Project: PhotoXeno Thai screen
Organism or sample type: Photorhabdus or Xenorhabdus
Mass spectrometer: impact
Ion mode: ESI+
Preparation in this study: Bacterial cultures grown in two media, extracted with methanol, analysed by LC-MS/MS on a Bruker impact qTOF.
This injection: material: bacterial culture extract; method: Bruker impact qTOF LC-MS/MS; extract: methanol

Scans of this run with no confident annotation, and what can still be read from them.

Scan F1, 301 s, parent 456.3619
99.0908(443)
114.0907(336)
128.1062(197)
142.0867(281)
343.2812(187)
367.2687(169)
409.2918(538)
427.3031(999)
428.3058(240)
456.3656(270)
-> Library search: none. No confident formula. Low-mass fragments fit 99.0908 C5H11N2+.

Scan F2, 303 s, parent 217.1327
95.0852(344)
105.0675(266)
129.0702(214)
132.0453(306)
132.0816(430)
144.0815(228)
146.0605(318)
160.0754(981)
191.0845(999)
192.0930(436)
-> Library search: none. No confident formula.

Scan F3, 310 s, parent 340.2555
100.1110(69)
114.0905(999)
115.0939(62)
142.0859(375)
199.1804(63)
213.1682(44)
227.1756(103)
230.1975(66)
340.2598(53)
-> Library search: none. Ranked ion formulas (unconfirmed): C18H34N3O3+ (score 0.12, explains 83%). Low-mass fragments fit 100.1110 C6H14N+.

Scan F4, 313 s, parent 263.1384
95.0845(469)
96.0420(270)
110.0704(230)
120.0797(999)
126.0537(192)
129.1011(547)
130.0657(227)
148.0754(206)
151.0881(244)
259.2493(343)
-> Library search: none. Ranked ion formulas (unconfirmed): C14H19N2O3+ (score 0.21, explains 77%); C11H23N2O3S+ (score 0.11, explains 94%).

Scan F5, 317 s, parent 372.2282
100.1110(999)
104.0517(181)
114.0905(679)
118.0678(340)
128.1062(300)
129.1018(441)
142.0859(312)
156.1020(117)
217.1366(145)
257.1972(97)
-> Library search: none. Ranked ion formulas (unconfirmed): C18H34N3O3S+ (score 0.08, explains 94%). Low-mass fragments fit 100.1110 C6H14N+.

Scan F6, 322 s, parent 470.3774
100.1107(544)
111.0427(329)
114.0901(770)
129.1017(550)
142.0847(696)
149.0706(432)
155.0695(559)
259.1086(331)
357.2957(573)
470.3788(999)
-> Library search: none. No confident formula. Low-mass fragments fit 100.1107 C6H14N+.

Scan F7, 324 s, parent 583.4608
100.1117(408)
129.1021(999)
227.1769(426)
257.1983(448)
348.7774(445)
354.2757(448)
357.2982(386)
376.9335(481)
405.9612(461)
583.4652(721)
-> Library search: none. No confident formula. Low-mass fragments fit 100.1117 C6H14N+.

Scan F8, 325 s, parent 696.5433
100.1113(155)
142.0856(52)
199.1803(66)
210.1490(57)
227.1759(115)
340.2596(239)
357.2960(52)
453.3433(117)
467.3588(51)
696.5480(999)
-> Tentative composition C35H70N9O5+. Confidence 0.59.
Peaks: 696.5480 precursor | 210.1490 C12H20NO2+ | 199.1803 C11H23N2O+ | 142.0856 C7H12NO2+ | 100.1113 C6H14N+

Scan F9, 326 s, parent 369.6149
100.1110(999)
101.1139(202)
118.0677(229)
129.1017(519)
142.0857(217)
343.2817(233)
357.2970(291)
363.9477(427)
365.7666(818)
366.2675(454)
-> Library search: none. No confident formula. Low-mass fragments fit 100.1110 C6H14N+.

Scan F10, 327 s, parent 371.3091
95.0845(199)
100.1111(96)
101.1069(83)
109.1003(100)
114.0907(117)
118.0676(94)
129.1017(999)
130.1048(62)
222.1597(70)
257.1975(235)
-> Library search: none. No confident formula. Low-mass fragments fit 101.1069 C5H13N2+, 100.1111 C6H14N+.

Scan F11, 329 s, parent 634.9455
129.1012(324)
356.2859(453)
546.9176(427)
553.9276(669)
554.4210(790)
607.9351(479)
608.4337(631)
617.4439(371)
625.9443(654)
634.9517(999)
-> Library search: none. No confident formula. Precursor loses HCN to 607.9351.

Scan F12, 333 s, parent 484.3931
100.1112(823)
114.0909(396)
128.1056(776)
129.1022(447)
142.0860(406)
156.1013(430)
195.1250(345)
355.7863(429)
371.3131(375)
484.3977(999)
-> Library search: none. No confident formula. Low-mass fragments fit 100.1112 C6H14N+.

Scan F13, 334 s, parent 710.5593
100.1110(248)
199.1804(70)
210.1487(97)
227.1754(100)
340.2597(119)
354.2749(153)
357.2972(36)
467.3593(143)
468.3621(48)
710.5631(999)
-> Tentative composition C36H72N9O5+. Confidence 0.54.
Peaks: 710.5631 precursor | 210.1487 C12H20NO2+ | 199.1804 C11H23N2O+ | 100.1110 C6H14N+

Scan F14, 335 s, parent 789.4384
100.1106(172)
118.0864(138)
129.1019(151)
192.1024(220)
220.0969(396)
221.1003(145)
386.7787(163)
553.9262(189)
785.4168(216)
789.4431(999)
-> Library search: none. No confident formula. Low-mass fragments fit 118.0864 C5H12NO2+, 100.1106 C6H14N+.

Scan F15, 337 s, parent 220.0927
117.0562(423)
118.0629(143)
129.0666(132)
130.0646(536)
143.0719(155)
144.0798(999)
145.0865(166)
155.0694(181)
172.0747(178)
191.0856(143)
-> Tentative composition C10H15NNaO3+. Confidence 0.66.
Peaks: 155.0694 C8H11O3+ loss of C2H4NNa | 145.0865 C7H13O3+ loss of C3H2NNa | 144.0798 C10H10N+ loss of H5NaO3 | 130.0646 C9H8N+ loss of CH7NaO3

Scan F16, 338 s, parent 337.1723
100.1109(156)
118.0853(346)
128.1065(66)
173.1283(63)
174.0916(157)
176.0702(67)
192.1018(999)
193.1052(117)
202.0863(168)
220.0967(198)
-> Likely formula C17H24N2O5 ([M+H]+, ion C17H25N2O5+). Likely class: Carboxylic acids and derivatives. Confidence 0.78.
Peaks: 220.0967 C12H14NO3+ loss of C5H11NO2 | 202.0863 C12H12NO2+ loss of C5H13NO3 | 192.1018 C11H14NO2+ loss of C6H11NO3 | 176.0702 C10H10NO2+ loss of C7H15NO3 | 174.0916 C11H12NO+ loss of C6H13NO4 | 173.1283 C8H17N2O2+ loss of C9H8O3 | 128.1065 C7H14NO+ | 118.0853 C5H12NO2+ | 100.1109 C6H14N+

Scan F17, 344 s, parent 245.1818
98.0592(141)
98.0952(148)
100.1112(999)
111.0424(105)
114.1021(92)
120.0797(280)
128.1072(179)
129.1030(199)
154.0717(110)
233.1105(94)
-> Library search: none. Ranked ion formulas (unconfirmed): C12H25N2O3+ (score 0.12, explains 66%).

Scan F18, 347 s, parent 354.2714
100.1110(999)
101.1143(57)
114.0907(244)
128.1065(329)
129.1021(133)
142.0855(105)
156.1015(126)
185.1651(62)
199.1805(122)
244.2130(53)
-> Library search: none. Ranked ion formulas (unconfirmed): C19H36N3O3+ (score 0.16, explains 90%). Low-mass fragments fit 100.1110 C6H14N+.

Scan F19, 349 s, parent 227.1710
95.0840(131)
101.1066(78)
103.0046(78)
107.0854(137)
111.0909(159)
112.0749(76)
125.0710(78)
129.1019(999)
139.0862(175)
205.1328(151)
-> Tentative composition C12H23N2O2+. This scan alone may not settle the call. Confidence 0.59.
Candidates for C12H22N2O2 [M+H]+, with the chance of each: Cyclo(L-leucyl-leucyl), CC(C)CC1NC(=O)C(CC(C)C)NC1=O: 26% | Cyclo-(Leu-Ile), CCC(C)C1N=C(O)C(CC(C)C)N=C1O: 3% | cyclo(L-isoleucyl-isoleucyl), CCC(C)C1NC(=O)C(C(C)CC)NC1=O: 3% | other: 68%
Peaks: 139.0862 C7H11N2O+ loss of C5H12O | 129.1019 C6H13N2O+ loss of C6H10O | 125.0710 C6H9N2O+ loss of C6H14O | 112.0749 C6H10NO+ loss of C6H13NO | 111.0909 C6H11N2+ loss of C6H12O2 | 107.0854 C8H11+ loss of C4H12N2O2 | 101.1066 C5H13N2+ loss of C7H10O2 | 95.0840 C7H11+ loss of C5H12N2O2

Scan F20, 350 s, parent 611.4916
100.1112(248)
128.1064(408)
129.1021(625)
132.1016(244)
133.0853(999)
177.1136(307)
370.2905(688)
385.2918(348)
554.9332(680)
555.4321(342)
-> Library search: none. No confident formula. Precursor loses C4H8 to 555.4321. Low-mass fragments fit 100.1112 C6H14N+.

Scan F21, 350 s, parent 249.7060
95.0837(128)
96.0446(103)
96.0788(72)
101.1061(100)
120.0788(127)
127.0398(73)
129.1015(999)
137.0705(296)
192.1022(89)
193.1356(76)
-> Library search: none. No confident formula.

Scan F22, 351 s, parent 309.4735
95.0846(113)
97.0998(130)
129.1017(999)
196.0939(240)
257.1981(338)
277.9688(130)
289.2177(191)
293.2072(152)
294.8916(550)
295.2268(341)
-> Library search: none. No confident formula. Low-mass fragments fit 97.0998 C7H13+.

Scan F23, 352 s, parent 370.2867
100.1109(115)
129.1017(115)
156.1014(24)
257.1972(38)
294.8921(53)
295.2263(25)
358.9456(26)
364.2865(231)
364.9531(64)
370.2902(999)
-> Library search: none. No confident formula. Low-mass fragments fit 100.1109 C6H14N+.

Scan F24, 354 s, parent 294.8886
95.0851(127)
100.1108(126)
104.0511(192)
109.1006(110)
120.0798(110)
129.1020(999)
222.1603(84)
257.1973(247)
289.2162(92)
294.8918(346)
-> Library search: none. No confident formula.

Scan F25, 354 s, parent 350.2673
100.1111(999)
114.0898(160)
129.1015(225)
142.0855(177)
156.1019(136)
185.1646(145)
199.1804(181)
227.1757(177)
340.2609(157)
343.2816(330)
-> Tentative composition C21H36NO3+. Confidence 0.64.
Peaks: 156.1019 C8H14NO2+ loss of C13H22O | 142.0855 C7H12NO2+ | 114.0898 C6H12NO+ | 100.1111 C6H14N+

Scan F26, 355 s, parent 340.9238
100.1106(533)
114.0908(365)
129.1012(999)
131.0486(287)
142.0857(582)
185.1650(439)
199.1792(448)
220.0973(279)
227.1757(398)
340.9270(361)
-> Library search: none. No confident formula. Low-mass fragments fit 100.1106 C6H14N+.

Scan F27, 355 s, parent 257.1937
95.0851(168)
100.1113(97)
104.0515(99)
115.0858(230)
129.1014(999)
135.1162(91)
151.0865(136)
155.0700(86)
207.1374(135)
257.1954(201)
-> The ion at 129.1014 would be the monomer if this is a proton-bound dimer. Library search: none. Ranked ion formulas (unconfirmed): C12H25N4O2+ (score 0.45, explains 70%). Low-mass fragments fit 115.0858 C5H11N2O+, 100.1113 C6H14N+.

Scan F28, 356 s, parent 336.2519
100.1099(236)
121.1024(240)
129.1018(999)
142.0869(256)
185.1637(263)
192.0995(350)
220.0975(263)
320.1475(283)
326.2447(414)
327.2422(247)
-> Tentative composition C20H34NO3+.

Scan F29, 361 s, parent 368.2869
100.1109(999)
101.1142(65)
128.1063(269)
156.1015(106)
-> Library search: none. Ranked ion formulas (unconfirmed): C20H38N3O3+ (score 0.36, explains 87%). Low-mass fragments fit 100.1109 C6H14N+.

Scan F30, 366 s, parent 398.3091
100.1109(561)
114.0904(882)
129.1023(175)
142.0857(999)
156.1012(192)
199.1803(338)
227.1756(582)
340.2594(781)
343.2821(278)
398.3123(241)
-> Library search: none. No confident formula. Low-mass fragments fit 100.1109 C6H14N+.
